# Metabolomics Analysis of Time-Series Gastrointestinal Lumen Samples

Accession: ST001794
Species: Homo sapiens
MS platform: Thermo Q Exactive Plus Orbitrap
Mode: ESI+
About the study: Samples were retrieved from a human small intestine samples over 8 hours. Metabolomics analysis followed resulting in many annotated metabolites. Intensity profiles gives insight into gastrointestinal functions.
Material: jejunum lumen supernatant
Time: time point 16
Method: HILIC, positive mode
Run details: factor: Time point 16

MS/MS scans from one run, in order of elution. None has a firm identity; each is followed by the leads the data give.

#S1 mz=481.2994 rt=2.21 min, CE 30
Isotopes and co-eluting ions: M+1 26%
# Mid, 5–25 %
67.055 [C5H7+], 81.070 [C6H9+], 86.096, 93.070 [C7H9+], 95.086 [C7H11+], 107.086 [C8H11+], 109.102 [C8H13+], 119.086 [C9H11+], 135.117 [C10H15+], 147.117 [C11H15+], 149.133 [C11H17+], 161.133 [C12H17+], 175.150, 189.164 [C14H21+], 201.164 [C15H21+], 203.180 [C15H23+], 207.113, 255.210, 365.320
# High, 25–60 %
215.181 [C16H23+]
# Top, > 60 %
383.331 [C27H43O+], 401.343 [C27H45O2+]
-> Ion formula probably C27H45O5S+. Confidence 0.67.

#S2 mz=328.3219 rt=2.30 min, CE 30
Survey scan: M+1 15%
# Low, ≤ 5 %
82.077, 82.082, 98.984, 186.222 [C12H28N+], 188.165 [C10H22NO2+], 229.245, 310.111
# Top, > 60 %
328.322 [precursor]
-> C20H42NO2+; most likely C20H42NO2 as [M]+. No structure assigned. Confidence 0.83.

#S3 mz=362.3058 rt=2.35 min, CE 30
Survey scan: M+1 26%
# Mid, 5–25 %
58.066 [C3H8N+], 270.243 [C16H32NO2+]
# High, 25–60 %
91.054 [C7H7+]
# Top, > 60 %
362.306 [precursor]
-> [M]+ of C23H40NO2; probably C[N+](C)(CCCCCCCCCCCCCC(=O)O)Cc1ccccc1 or a near isomer. Class: Benzene and substituted derivatives. Confidence 0.77.
Possible structures for C23H40NO2 [M]+ (probability): C[N+](C)(CCCCCCCCCCCCCC(=O)O)Cc1ccccc1 (0.77); other (0.23)

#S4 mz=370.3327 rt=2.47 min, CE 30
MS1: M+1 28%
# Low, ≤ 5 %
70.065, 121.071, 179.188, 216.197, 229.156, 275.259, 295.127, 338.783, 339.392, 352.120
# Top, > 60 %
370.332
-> Ion formula probably C22H44NO3+. A better scan would help confirm this.

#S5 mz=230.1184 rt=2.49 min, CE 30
# Low, ≤ 5 %
187.100
# Mid, 5–25 %
134.060 [C8H8NO+]
# High, 25–60 %
149.084 [C9H11NO+•]
# Top, > 60 %
230.118 [precursor]
-> Ion formula probably C14H16NO2+. Confidence 0.73.

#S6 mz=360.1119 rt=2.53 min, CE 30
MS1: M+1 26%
# Mid, 5–25 %
280.155 [C15H22NO4+], 301.038 [C12H13O7S+], 360.110 [precursor]
# Top, > 60 %
221.081 [C12H13O4+]
-> C15H22NO7S+; most likely C15H22NO7S as [M]+. No structure assigned. Confidence 0.84.
Possible structures for C15H22NO7S [M]+ (probability): COc1cc(C=CC(=O)OCC[N+](C)(C)C)ccc1OS(=O)(=O)O (in silico) (0.14); COc1ccc(C=CC(=O)OCC[N+](C)(C)C)cc1OS(=O)(=O)O (in silico) (0.03); other (0.83)

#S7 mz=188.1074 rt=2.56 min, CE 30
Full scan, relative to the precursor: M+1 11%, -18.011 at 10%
# Low, ≤ 5 %
107.073 [C7H9N+•], 144.081 [C10H10N+]
# Top, > 60 %
188.107 [precursor]
-> C12H14NO+; most likely C12H13NO as [M+H]+. No structure assigned. Confidence 0.77.

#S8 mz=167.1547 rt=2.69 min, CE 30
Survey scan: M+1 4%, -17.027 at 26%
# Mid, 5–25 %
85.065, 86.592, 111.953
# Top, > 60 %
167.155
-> Ion formula C10H19N2+; adduct and structure open. Another ion of the same compound would help confirm this.
